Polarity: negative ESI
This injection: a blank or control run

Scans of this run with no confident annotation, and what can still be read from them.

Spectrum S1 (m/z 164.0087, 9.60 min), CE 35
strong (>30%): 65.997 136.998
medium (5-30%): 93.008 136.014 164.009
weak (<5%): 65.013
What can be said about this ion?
Probably not a sample metabolite as such: magnesium adduct ion, MgC5H4N2O3-. Confidence 0.56.

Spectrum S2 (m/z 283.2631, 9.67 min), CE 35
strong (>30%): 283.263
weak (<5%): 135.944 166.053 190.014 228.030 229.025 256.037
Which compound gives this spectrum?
The ion is C18H35O2-. A better scan would help confirm this.

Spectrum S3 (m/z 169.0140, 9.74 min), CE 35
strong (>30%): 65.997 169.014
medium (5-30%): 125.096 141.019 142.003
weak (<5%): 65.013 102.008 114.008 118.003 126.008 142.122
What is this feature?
Probably not a sample metabolite as such: magnesium adduct ion, MgC7H3N3O-. Confidence 0.65.

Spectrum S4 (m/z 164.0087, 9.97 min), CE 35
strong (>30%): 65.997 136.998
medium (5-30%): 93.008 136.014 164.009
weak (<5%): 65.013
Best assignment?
Probably not a sample metabolite as such: magnesium adduct ion, MgC5H4N2O3-. Confidence 0.56.

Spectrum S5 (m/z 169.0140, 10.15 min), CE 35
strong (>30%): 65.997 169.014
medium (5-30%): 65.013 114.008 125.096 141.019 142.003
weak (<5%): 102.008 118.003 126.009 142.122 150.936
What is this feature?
Probably not a sample metabolite as such: magnesium adduct ion, MgC7H3N3O-. Confidence 0.65.

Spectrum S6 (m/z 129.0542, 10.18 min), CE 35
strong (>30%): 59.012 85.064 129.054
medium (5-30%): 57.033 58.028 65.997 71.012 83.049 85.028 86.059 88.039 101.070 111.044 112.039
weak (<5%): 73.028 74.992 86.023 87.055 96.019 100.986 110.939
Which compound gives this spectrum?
The ion is C6H9O3-.

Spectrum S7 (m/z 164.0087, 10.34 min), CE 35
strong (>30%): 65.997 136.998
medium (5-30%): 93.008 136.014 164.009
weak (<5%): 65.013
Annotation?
Probably not a sample metabolite as such: magnesium adduct ion, MgC5H4N2O3-. Confidence 0.56.

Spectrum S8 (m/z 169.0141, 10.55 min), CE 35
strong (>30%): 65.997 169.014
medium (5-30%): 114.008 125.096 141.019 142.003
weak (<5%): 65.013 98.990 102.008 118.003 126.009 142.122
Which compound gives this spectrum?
Probably not a sample metabolite as such: magnesium adduct ion, MgC7H3N3O-. Confidence 0.65.
